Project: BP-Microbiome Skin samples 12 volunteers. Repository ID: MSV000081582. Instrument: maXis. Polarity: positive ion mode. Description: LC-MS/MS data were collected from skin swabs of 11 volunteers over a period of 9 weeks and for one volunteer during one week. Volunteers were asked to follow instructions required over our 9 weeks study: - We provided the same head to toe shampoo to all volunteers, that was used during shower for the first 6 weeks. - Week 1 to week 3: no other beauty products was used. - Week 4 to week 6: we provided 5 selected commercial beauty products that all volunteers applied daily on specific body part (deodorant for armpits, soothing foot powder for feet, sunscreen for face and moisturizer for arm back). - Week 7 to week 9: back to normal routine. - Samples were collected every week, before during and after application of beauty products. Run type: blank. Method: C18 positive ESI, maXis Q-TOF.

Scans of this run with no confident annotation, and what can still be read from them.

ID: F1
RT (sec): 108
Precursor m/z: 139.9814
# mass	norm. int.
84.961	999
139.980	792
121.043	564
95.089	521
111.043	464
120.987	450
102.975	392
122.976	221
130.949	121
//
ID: Likely inorganic or metal-containing ion. Confidence 0.80.

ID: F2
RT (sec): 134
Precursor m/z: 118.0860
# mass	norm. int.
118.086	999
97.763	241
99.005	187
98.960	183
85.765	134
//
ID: Ion formula probably C5H12NO2+.

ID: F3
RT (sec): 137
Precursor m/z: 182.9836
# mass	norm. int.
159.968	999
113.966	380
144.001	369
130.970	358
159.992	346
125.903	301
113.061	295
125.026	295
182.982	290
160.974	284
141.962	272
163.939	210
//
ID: Likely inorganic or metal-containing ion. A better scan would help confirm this. Confidence 0.76.

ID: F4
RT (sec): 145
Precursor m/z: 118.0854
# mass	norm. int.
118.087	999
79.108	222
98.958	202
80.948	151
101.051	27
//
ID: Ion formula probably C5H12NO2+. A better scan would help confirm this.

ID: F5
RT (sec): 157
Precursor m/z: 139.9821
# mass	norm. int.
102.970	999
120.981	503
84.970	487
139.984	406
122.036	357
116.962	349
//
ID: Likely inorganic or metal-containing ion. A better scan would help confirm this. Confidence 0.71.

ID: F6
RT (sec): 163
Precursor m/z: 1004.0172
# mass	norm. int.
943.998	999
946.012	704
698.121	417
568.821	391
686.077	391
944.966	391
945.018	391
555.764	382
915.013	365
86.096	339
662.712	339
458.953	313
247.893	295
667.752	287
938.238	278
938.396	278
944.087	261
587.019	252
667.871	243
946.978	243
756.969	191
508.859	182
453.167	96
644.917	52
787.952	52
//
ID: Neutral losses: C2H4O2 to 943.998. No confident formula. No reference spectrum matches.

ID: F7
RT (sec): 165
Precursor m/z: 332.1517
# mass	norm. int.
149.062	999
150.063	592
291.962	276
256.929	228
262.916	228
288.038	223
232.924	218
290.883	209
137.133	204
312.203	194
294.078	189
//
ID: Ion formula probably C18H22NO5+. A better scan would help confirm this. Some main peaks are unassigned, so the spectrum may be mixed.

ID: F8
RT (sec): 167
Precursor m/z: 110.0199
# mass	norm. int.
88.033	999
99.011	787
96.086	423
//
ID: Reads as magnesium adduct ion (MgC2H7O2Na+). A better scan would help confirm this. Confidence 0.78.

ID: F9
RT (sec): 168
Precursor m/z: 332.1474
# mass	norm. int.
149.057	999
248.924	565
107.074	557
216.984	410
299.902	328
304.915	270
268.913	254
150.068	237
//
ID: Ion formula probably C18H22NO5+. A better scan would help confirm this. Some main peaks are unassigned, so the spectrum may be mixed.

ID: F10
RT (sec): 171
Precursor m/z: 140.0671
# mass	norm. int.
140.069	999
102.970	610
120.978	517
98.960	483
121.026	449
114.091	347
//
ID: Ion formula probably C5H11NNaO2+. This ion alone may not settle the call.

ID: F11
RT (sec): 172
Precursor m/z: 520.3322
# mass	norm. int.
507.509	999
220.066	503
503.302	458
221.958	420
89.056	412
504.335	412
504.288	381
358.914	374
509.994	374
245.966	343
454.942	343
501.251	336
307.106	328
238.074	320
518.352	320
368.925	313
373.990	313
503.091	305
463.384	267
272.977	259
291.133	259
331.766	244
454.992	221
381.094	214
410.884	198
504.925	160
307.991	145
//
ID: Ion formula probably C22H50NO12+. A better scan would help confirm this. Some main peaks are unassigned, so the spectrum may be mixed.

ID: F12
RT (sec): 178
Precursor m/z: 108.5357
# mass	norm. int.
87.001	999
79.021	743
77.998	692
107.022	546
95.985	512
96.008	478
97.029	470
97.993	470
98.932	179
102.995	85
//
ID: No confident formula. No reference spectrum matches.

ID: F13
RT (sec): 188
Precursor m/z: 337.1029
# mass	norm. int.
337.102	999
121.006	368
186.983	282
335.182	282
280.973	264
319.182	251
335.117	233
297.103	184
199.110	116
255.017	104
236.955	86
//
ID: Ion formula probably C18H18NaO5+. This ion alone may not settle the call.

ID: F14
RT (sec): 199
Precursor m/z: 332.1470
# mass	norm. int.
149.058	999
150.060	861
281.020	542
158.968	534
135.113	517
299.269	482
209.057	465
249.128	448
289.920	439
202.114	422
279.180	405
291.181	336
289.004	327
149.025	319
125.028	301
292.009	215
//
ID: Ion formula probably C18H22NO5+. A better scan would help confirm this. Some main peaks are unassigned, so the spectrum may be mixed.

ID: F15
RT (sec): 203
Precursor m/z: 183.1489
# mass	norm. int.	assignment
183.148	999	C10H19N2O+ (precursor)
156.138	981	C9H18NO+ (loss of HCN)
159.968	240
157.142	231
156.168	105
85.067	79
161.972	74
108.958	73
100.074	70	C5H10NO+ (loss of C5H9N)
160.971	65
141.978	64
132.059	61
113.963	54
141.960	53
147.118	51
157.992	51
137.963	46
98.986	45
156.004	41
177.971	41
133.064	37
156.906	37
126.070	35
//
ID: C10H19N2O+; most likely C10H18N2O as [M+H]+. No structure assigned. A better scan would help confirm this. Confidence 0.92.

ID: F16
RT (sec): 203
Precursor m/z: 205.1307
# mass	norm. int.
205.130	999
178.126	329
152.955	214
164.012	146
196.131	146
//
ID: Ion formula probably C10H18N2NaO+. A better scan would help confirm this.
